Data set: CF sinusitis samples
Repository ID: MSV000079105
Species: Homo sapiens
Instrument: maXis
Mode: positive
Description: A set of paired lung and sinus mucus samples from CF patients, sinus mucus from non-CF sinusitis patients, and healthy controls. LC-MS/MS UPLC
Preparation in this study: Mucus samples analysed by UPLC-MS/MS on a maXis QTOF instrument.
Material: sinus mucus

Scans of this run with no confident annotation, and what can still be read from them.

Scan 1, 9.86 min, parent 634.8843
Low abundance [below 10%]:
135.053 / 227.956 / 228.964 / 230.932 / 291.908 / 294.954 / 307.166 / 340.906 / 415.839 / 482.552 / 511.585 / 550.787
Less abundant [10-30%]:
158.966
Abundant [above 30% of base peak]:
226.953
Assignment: Likely inorganic or metal-containing ion. Confidence 0.65.

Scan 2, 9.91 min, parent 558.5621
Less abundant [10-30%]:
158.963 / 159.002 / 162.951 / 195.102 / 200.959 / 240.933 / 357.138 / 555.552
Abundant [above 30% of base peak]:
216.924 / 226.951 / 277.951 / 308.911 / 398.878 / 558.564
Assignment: Likely inorganic or metal-containing ion. Confidence 0.65.

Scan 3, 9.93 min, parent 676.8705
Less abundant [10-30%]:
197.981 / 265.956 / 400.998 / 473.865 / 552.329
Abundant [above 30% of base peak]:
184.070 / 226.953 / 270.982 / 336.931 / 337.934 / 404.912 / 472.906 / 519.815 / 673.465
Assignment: Likely inorganic or metal-containing ion. Confidence 0.65.

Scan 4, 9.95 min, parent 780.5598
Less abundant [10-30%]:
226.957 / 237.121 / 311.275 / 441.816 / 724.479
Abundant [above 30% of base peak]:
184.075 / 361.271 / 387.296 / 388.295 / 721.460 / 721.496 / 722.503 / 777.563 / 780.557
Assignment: The ion is C42H80NNaO8P+. This ion alone may not settle the call.

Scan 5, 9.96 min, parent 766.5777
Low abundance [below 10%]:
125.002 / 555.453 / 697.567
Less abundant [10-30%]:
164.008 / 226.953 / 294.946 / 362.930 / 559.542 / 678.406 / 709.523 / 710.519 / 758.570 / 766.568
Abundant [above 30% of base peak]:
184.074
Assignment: Assigned ions: 710.519 C40H73NO7P+, 184.074 C5H15NO4P+. Best ion formula, uncertain: C44H81NO7P+.

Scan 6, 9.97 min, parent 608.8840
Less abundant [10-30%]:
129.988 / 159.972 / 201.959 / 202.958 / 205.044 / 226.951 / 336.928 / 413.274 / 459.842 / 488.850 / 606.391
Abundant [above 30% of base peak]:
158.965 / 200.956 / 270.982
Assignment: Likely inorganic or metal-containing ion. Confidence 0.65.

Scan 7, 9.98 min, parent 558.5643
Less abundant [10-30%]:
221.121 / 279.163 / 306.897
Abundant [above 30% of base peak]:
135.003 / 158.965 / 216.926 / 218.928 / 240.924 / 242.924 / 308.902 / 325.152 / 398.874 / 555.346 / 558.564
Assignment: Likely inorganic or metal-containing ion. Confidence 0.65.

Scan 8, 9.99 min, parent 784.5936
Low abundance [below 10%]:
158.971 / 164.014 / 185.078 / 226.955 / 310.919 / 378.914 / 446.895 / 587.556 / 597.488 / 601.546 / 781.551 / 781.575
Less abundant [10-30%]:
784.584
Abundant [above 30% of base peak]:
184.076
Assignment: Peaks explained: 597.488 C32H70O7P+, 184.076 C12H10NO+, 158.971 CH4O7P+. Best ion formula, uncertain: C44H83NO8P+. Confidence 0.74.

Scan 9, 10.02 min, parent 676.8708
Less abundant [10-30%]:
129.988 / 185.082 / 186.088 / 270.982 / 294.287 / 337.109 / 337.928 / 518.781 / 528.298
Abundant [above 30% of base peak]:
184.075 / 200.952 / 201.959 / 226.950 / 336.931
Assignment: Likely inorganic or metal-containing ion. Confidence 0.65.

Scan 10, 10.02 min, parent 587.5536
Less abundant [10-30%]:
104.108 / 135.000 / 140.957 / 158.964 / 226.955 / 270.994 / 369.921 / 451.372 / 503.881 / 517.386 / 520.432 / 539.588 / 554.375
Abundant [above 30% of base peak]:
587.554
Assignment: No confident formula. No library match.

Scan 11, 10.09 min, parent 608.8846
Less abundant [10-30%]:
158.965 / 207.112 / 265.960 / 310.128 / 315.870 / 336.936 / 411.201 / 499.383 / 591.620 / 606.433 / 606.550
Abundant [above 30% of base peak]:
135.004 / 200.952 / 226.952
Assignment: Likely inorganic or metal-containing ion. Confidence 0.65.

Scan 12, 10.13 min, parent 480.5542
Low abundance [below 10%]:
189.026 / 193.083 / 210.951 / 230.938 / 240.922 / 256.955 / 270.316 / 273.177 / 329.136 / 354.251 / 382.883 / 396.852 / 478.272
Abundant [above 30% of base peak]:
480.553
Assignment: Best ion formula, uncertain: C33H70N+. This scan alone may not settle the call.

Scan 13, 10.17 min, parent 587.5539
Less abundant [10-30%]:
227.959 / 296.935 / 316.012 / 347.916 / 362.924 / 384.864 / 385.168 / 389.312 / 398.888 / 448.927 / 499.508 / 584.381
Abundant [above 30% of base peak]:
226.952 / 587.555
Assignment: Likely inorganic or metal-containing ion. Confidence 0.65.

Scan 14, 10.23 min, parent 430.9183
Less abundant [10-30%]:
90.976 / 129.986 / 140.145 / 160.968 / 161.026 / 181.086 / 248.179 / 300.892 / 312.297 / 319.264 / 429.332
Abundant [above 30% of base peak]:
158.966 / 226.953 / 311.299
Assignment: Likely inorganic or metal-containing ion. This scan alone may not settle the call. Confidence 0.78.

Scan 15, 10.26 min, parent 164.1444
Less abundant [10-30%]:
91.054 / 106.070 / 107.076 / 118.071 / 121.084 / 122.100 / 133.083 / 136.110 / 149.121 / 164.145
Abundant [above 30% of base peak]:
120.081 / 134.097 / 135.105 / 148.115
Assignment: C11H18N+; most likely C11H17N as [M+H]+. No structure assigned. This scan alone may not settle the call. Confidence 0.91.

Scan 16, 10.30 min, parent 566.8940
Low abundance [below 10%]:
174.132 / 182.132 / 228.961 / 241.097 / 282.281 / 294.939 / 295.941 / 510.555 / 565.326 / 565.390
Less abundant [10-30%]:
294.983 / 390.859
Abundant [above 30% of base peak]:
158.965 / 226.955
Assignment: Likely inorganic or metal-containing ion. Confidence 0.65.

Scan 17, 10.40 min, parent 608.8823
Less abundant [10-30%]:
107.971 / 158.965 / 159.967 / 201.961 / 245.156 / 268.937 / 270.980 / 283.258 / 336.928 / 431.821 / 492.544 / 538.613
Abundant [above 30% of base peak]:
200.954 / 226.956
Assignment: Likely inorganic or metal-containing ion. Confidence 0.65.

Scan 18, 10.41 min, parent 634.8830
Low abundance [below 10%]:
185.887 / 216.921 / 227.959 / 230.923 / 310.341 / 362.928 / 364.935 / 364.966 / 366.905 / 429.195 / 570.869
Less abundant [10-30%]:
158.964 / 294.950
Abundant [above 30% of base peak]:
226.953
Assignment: Likely inorganic or metal-containing ion. Confidence 0.65.

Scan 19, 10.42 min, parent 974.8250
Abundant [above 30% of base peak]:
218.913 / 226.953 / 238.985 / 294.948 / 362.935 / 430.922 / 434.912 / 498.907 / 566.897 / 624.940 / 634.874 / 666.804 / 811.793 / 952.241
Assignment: Best ion formula, uncertain: C63H108NO6+. Much of the strong signal is not assigned to this ion.

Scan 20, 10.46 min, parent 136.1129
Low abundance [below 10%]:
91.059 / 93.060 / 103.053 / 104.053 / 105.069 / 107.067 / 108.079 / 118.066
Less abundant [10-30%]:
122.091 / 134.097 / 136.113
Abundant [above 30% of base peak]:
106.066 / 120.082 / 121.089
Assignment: Best ion formula, uncertain: C9H14N+. This spectrum alone may not be enough to confirm it. Confidence 0.52.

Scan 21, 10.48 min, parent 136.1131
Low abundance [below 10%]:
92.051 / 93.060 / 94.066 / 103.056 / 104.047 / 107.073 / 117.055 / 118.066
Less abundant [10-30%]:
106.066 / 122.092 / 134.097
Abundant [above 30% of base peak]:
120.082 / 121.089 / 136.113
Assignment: Best ion formula, uncertain: C9H14N+. This spectrum alone may not be enough to confirm it. Confidence 0.62.

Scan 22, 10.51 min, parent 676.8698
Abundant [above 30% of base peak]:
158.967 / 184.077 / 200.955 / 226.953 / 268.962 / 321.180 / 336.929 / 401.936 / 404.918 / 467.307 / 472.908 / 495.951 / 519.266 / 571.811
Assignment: Likely inorganic or metal-containing ion. Confidence 0.65.

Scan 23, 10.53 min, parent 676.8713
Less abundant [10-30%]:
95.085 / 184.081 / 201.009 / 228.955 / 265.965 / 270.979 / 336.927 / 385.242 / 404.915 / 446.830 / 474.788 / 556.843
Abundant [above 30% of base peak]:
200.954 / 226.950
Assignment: Likely inorganic or metal-containing ion. Confidence 0.65.

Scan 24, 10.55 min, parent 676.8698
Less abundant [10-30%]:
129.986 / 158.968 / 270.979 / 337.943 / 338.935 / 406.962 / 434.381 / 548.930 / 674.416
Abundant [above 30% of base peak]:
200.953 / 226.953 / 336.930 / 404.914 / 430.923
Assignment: Likely inorganic or metal-containing ion. Confidence 0.65.

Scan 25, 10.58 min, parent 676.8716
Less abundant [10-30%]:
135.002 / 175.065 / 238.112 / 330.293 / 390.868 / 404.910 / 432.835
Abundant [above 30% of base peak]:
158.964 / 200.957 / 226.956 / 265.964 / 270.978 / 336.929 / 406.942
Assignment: Likely inorganic or metal-containing ion. Confidence 0.65.

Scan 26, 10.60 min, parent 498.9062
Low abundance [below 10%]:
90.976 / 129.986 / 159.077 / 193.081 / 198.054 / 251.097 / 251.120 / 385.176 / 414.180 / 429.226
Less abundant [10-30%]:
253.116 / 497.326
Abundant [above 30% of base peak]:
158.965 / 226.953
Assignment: Likely inorganic or metal-containing ion. This scan alone may not settle the call. Confidence 0.76.

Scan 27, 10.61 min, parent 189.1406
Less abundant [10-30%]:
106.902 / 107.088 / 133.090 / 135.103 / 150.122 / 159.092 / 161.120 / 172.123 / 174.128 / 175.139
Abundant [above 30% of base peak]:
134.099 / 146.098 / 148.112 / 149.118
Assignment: The ion is C12H17N2+. This scan alone may not settle the call. Much of the strong signal is not assigned to this ion.

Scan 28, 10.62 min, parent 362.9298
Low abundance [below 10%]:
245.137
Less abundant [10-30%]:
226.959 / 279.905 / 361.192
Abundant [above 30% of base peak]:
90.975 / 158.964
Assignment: Likely inorganic or metal-containing ion. Confidence 0.80.

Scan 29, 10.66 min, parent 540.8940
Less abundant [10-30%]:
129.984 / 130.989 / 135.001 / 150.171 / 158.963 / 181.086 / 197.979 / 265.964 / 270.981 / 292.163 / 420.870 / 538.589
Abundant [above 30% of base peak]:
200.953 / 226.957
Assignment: Likely inorganic or metal-containing ion. Confidence 0.65.
